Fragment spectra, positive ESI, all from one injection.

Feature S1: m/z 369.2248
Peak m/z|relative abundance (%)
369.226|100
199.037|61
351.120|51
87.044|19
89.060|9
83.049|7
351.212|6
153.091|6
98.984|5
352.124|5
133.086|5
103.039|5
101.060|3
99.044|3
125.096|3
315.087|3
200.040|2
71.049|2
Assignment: Best ion formula, uncertain: C18H34NaO6+. A better scan would help confirm this. Retention time: 3.1 min.

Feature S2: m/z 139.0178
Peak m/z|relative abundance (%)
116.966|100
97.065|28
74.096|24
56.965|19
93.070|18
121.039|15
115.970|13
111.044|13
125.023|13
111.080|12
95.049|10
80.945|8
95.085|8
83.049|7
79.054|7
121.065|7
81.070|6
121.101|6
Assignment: No annotation. Retention time: 2.8 min.

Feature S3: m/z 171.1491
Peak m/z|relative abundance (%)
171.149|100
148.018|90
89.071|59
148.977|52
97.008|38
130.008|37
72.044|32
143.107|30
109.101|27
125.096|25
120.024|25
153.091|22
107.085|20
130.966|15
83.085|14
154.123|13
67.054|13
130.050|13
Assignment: Composition C9H19N2O+; not identified further. A better scan would help confirm this. Retention time: 2.8 min.

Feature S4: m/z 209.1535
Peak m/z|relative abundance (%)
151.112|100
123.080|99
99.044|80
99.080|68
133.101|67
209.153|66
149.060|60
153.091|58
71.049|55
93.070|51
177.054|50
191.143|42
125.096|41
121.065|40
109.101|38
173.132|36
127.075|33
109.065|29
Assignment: Ion C13H21O2+, likely [M+H]+ of C13H20O2; structure open. Retention time: 3.1 min.
Peak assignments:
- 71.049 C4H7O+ loss of C9H14O
- 93.070 C7H9+ loss of C6H12O2
- 99.044 C5H7O2+ loss of C8H14
- 99.080 C6H11O+ loss of C7H10O
- 109.065 C7H9O+ loss of C6H12O
- 109.101 C8H13+ loss of C5H8O2
- 121.065 C8H9O+ loss of C5H12O
- 123.080 C8H11O+ loss of C5H10O
- 125.096 C8H13O+ loss of C5H8O
- 127.075 C7H11O2+ loss of C6H10
- 133.101 C10H13+ loss of C3H8O2
- 151.112 C10H15O+ loss of C3H6O
- 153.091 C9H13O2+ loss of C4H8
- 173.132 C13H17+ loss of 2 H2O
- 191.143 C13H19O+ loss of H2O
- 209.153 C13H21O2+ (precursor)
Chance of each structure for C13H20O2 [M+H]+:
- CC(=O)C=CC12OC1(C)CCCC2(C)C (11%)
- 3,5,5-trimethyl-4-(3-oxobutyl)cyclohex-2-en-1-one, CC(=O)CCC1C(C)=CC(=O)CC1(C)C (9%)
- something else (80%)

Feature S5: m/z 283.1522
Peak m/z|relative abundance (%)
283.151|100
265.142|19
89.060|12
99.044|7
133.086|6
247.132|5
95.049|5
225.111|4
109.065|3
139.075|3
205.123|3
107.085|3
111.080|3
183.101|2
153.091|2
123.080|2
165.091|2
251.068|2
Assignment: Losses from the precursor: H2O to 265.142, 2 H2O to 247.132. Small ions: 165.091 C10H13O2+, 153.091 C9H13O2+, 139.075 C8H11O2+, 133.086 C6H13O3+, 123.080 C8H11O+, 111.080 C7H11O+, 109.065 C7H9O+, 107.085 C8H11+, 99.044 C5H7O2+, 95.049 C6H7O+, 89.060 C4H9O2+. Retention time: 2.9 min.

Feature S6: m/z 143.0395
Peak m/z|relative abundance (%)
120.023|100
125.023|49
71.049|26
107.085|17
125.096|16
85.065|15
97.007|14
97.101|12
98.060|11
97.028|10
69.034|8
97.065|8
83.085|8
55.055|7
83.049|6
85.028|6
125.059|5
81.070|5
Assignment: Small ions: 98.060 C5H8NO+, 97.065 C6H9O+, 83.049 C5H7O+, 71.049 C4H7O+, 69.034 C4H5O+. Retention time: 2.8 min.

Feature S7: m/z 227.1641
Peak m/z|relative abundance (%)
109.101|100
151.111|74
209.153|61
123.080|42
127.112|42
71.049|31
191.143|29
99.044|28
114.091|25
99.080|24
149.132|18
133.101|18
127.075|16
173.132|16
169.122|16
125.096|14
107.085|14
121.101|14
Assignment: Ion C13H23O3+, likely [M+H]+ of C13H22O3; structure open. Retention time: 3.2 min.
Peak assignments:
- 71.049 C4H7O+ loss of C9H16O2
- 99.044 C5H7O2+ loss of C8H16O
- 99.080 C6H11O+ loss of C7H12O2
- 107.085 C8H11+ loss of C5H12O3
- 109.101 C8H13+ loss of C5H10O3
- 121.101 C9H13+ loss of C4H10O3
- 123.080 C8H11O+ loss of C5H12O2
- 125.096 C8H13O+ loss of C5H10O2
- 127.075 C7H11O2+ loss of C6H12O
- 127.112 C8H15O+ loss of C5H8O2
- 133.101 C10H13+ loss of C3H10O3
- 149.132 C11H17+ loss of C2H6O3
- 151.111 C10H15O+ loss of C3H8O2
- 169.122 C10H17O2+ loss of C3H6O
- 173.132 C13H17+ loss of 3 H2O
- 191.143 C13H19O+ loss of 2 H2O
- 209.153 C13H21O2+ loss of H2O
Chance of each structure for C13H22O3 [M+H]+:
- 6,6-dimethyl-2,5,10-undecanetrione, CC(=O)CCCC(C)(C)C(=O)CCC(C)=O (17%)
- something else (83%)

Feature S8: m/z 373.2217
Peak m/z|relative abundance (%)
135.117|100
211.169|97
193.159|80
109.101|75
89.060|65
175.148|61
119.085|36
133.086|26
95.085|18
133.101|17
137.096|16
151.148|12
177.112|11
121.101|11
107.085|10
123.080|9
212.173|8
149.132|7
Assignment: Ion C19H33O7+, likely [M+H]+ of C19H32O7; structure open. Class: Fatty Acyls. Retention time: 3.5 min.
Peak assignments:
- 89.060 C4H9O2+
- 95.085 C7H11+
- 107.085 C8H11+
- 109.101 C8H13+
- 119.085 C9H11+
- 121.101 C9H13+
- 123.080 C8H11O+
- 133.086 C6H13O3+
- 133.101 C10H13+
- 135.117 C10H15+
- 137.096 C9H13O+
- 149.132 C11H17+
- 151.148 C11H19+
- 175.148 C13H19+ loss of C6H14O7
- 177.112 C8H17O4+ loss of C11H16O3
- 193.159 C13H21O+ loss of C6H12O6
- 211.169 C13H23O2+ loss of C6H10O5
Chance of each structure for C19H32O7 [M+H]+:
- CC1=CC(=O)CC(C)(C)C1CCC(C)OC1OC(CO)C(O)C(O)C1O (12%)
- something else (88%)

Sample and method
Source given for the study: built environment
Instrument: Q Exactive
Study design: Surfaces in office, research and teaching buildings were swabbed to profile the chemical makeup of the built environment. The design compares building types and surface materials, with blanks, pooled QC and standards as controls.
Run details: method: C18 positive ESI Q Exactive Plus; material: linoleum surface swab; surface location: floor_addIfOfficeOrLab; setting: office building; extract: 50% ethanol
Study: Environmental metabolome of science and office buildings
Keywords: built environment
Repository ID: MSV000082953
